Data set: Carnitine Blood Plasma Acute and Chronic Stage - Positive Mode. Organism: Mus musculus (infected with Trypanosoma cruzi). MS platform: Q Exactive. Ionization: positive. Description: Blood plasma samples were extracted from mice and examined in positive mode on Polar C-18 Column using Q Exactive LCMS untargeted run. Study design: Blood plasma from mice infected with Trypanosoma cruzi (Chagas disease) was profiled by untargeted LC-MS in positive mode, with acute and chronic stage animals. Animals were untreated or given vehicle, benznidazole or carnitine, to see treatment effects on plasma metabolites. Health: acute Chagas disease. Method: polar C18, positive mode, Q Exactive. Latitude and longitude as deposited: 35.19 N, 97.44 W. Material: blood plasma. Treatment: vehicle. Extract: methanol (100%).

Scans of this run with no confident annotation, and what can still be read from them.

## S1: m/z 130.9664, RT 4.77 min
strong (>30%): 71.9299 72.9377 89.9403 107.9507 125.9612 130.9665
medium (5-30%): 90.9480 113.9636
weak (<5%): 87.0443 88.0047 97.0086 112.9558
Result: Reads as inorganic or metal-containing ion.

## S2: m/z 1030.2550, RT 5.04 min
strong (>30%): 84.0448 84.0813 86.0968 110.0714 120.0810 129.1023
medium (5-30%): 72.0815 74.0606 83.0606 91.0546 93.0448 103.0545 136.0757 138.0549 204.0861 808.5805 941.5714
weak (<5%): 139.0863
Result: By mass alone: 120.0810 C8H10N+, 110.0714 C5H8N3+, 84.0813 C5H10N+.

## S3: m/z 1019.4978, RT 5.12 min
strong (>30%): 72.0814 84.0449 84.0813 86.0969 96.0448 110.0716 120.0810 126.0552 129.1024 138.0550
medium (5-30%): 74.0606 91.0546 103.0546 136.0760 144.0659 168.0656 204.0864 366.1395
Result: By mass alone: 120.0810 C8H10N+, 84.0813 C5H10N+, 84.0449 C4H6NO+.

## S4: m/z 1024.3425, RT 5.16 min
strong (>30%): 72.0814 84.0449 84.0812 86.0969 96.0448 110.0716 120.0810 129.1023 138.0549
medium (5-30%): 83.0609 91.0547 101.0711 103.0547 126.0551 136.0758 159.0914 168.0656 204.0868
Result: By mass alone: 120.0810 C8H10N+, 86.0969 C5H12N+, 84.0812 C5H10N+.

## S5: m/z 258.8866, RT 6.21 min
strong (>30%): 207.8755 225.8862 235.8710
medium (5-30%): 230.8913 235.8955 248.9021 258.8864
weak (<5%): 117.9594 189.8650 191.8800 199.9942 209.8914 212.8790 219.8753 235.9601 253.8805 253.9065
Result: Reads as iron adduct ion (Fe2C4H5NO5+).

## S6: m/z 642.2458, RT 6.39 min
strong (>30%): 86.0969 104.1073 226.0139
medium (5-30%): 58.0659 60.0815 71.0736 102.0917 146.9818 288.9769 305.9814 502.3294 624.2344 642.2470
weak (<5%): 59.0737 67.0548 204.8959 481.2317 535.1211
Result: By mass alone: 104.1073 C5H14NO+, 86.0969 C5H12N+, 60.0815 C3H10N+.

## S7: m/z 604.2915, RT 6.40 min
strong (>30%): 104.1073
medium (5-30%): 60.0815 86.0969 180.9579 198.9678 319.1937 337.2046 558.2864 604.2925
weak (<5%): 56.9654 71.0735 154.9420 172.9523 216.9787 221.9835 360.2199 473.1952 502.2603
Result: Precursor loses CH2O2 to 558.2864. By mass alone: 104.1073 C5H14NO+, 86.0969 C5H12N+, 60.0815 C3H10N+. Tentative formulas, best first: C30H47NNaO8S+ 0.11.

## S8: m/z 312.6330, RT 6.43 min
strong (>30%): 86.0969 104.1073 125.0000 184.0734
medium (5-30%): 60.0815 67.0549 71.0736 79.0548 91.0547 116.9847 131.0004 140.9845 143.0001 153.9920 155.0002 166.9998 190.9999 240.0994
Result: By mass alone: 104.1073 C5H14NO+, 86.0969 C5H12N+, 60.0815 C3H10N+.

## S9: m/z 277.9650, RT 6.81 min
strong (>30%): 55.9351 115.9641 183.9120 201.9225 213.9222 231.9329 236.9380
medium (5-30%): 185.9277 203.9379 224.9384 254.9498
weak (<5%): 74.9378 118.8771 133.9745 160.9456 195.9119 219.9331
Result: Reads as inorganic or metal-containing ion.

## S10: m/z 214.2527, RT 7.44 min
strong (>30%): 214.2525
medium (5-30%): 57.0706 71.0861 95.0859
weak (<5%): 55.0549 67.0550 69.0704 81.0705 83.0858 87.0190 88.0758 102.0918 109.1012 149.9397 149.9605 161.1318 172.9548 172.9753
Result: Ion formula C14H32N+; adduct and structure open.

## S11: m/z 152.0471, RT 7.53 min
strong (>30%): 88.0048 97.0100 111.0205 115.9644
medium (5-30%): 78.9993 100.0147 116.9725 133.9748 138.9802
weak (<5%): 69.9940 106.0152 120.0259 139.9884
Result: Ion formula C6H11KNO+; adduct and structure open. Another ion of the same compound would help confirm this. Much of the strong signal is not assigned to this ion.

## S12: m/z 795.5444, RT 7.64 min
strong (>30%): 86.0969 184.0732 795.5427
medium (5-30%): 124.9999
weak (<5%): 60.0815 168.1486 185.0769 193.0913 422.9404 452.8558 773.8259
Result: By mass alone: 86.0969 C5H12N+, 60.0815 C3H10N+.

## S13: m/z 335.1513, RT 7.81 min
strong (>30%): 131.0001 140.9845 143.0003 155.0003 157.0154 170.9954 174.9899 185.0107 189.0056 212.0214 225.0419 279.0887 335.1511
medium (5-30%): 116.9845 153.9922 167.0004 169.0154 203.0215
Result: Reads as nickel adduct ion (NiC18H29O2+).

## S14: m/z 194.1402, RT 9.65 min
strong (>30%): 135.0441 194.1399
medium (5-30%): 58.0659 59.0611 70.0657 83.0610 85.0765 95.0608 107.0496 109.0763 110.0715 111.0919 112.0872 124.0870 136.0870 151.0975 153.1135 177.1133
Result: Fragment formulas: 136.0870 C7H10N3+, 112.0872 C5H10N3+, 58.0659 C3H8N+. Ion formula probably C9H16N5+.

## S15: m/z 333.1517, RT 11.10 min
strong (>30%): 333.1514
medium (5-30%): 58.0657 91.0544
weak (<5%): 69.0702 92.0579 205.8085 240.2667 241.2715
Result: By mass alone: 91.0544 C7H7+, 69.0702 C5H9+, 58.0657 C3H8N+.

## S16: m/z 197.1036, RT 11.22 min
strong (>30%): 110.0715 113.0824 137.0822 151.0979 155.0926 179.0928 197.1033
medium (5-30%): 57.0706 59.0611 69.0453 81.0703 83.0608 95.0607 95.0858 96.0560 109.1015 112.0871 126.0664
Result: Precursor loses H2O to 179.0928, C2H2O to 155.0926, CH2O2 to 151.0979, C2H4O2 to 137.0822. Fragment formulas: 179.0928 C8H11N4O+, 155.0926 C6H11N4O+, 151.0979 C7H11N4+, 137.0822 C6H9N4+, 113.0824 C4H9N4+, 110.0715 C5H8N3+. Ion formula probably C8H13N4O2+.

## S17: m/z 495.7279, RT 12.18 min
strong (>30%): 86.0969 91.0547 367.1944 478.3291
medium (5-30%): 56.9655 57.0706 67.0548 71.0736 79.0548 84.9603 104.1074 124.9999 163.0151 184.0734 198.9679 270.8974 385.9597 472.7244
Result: By mass alone: 91.0547 C7H7+, 86.0969 C5H12N+, 57.0706 C4H9+.

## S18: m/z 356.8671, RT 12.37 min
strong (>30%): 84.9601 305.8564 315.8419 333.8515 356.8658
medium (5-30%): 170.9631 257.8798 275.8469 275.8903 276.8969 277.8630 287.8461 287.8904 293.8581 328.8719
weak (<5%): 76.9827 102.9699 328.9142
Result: Reads as inorganic or metal-containing ion.

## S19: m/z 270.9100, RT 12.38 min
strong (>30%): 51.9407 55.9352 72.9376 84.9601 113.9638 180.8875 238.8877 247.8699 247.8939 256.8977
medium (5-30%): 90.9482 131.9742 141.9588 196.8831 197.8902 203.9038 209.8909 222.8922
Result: Reads as inorganic or metal-containing ion.
